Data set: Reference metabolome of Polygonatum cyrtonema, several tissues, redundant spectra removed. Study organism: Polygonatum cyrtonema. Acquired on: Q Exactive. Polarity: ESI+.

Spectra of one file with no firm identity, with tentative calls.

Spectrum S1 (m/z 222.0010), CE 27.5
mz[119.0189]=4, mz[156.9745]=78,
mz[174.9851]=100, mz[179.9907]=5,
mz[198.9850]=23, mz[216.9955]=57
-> Likely inorganic or metal-containing ion. (p = 0.80)

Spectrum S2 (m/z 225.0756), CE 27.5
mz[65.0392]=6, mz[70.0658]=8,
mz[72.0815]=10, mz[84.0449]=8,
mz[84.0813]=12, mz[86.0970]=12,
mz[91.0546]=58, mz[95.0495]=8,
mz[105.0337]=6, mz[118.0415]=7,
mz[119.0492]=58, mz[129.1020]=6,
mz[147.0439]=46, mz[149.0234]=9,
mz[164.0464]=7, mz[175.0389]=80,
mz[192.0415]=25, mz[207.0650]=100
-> Losses from the precursor: H2O to 207.0650. By mass alone: 95.0495 C6H7O+, 91.0546 C7H7+, 84.0449 C4H6NO+, 72.0815 C4H10N+, 65.0392 C5H5+.

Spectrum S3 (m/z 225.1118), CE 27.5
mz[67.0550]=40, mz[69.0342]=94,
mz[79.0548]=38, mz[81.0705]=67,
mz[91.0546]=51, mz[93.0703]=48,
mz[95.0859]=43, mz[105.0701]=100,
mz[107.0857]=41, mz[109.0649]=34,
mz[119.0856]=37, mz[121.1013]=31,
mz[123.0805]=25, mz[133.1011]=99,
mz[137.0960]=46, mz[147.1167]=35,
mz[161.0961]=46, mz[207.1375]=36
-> Losses from the precursor: CH2O2 + H2O to 161.0961, C5H8O4 to 93.0703, C6H10O4 to 79.0548. By mass alone: 147.1167 C11H15+, 137.0960 C9H13O+, 133.1011 C10H13+, 123.0805 C8H11O+, 121.1013 C9H13+, 119.0856 C9H11+, 109.0649 C7H9O+, 107.0857 C8H11+, 105.0701 C8H9+, 95.0859 C7H11+, 93.0703 C7H9+, 91.0546 C7H7+, 81.0705 C6H9+, 79.0548 C6H7+.

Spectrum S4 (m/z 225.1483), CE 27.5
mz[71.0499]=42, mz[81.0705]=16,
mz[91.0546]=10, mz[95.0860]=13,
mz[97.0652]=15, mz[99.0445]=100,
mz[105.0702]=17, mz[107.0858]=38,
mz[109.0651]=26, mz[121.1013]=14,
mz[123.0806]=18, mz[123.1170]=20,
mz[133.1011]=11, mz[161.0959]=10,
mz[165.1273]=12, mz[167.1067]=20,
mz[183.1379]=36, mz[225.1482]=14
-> Ion C13H21O3+, likely [M+H]+ of C13H20O3; structure open. (p = 0.83).
Annotated peaks: 71.0499 = C4H7O+; 81.0705 = C6H9+; 91.0546 = C7H7+; 95.0860 = C7H11+; 97.0652 = C6H9O+; 99.0445 = C5H7O2+; 105.0702 = C8H9+; 107.0858 = C8H11+; 109.0651 = C7H9O+; 121.1013 = C9H13+; 123.0806 = C8H11O+; 123.1170 = C9H15+; 133.1011 = C10H13+ (C3H8O3 lost); 161.0959 = C11H13O+ (C2H8O2 lost); 165.1273 = C11H17O+ (C2H4O2 lost); 167.1067 = C10H15O2+ (C3H6O lost); 183.1379 = C11H19O2+ (C2H2O lost); 225.1482 = C13H21O3+ (precursor)

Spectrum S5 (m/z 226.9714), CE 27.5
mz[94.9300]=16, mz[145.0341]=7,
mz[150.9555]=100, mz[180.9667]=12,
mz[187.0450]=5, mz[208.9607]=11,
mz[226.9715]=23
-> Likely inorganic or metal-containing ion. (p = 0.80)

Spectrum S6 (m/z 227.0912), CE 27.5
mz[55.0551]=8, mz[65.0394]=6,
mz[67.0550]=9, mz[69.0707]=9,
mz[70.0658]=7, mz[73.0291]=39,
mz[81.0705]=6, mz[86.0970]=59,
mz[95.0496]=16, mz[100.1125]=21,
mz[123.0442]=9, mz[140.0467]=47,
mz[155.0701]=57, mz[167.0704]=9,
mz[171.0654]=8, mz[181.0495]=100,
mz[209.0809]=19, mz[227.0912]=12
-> Losses from the precursor: H2O to 209.0809, C2H6O to 181.0495, C5H8O4 to 95.0496. By mass alone: 171.0654 C8H11O4+, 155.0701 C8H11O3+, 123.0442 C7H7O2+, 95.0496 C6H7O+, 81.0705 C6H9+, 70.0658 C4H8N+.

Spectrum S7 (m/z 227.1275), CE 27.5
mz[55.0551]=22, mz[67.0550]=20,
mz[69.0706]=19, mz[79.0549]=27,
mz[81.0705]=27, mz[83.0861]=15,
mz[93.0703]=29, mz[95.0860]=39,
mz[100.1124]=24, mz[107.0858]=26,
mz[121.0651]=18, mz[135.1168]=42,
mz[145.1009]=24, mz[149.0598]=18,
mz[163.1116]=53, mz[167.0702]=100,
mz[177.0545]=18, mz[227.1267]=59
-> Ion C12H19O4+, likely [M+H]+ of C12H18O4; structure open. (p = 0.86).
Annotated peaks: 55.0551 = C4H7+; 67.0550 = C5H7+; 69.0706 = C5H9+; 79.0549 = C6H7+; 81.0705 = C6H9+; 83.0861 = C6H11+; 93.0703 = C7H9+; 95.0860 = C7H11+; 107.0858 = C8H11+; 121.0651 = C8H9O+; 135.1168 = C10H15+ (C2H4O4 lost); 145.1009 = C11H13+ (CH6O4 lost); 149.0598 = C9H9O2+ (C3H10O2 lost); 163.1116 = C11H15O+ (CH2O2 + H2O lost); 167.0702 = C9H11O3+ (C3H8O lost); 227.1267 = C12H19O4+ (precursor)

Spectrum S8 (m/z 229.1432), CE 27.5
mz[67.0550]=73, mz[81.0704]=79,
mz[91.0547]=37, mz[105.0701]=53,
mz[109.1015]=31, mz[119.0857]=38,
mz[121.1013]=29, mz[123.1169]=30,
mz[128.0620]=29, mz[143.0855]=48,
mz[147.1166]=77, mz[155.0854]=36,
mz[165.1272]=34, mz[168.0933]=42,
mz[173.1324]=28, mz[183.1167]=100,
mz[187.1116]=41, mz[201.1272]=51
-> Losses from the precursor: CH2O2 + H2O to 165.1272. By mass alone: 165.1272 C11H17O+, 123.1169 C9H15+, 121.1013 C9H13+, 109.1015 C8H13+, 81.0704 C6H9+.
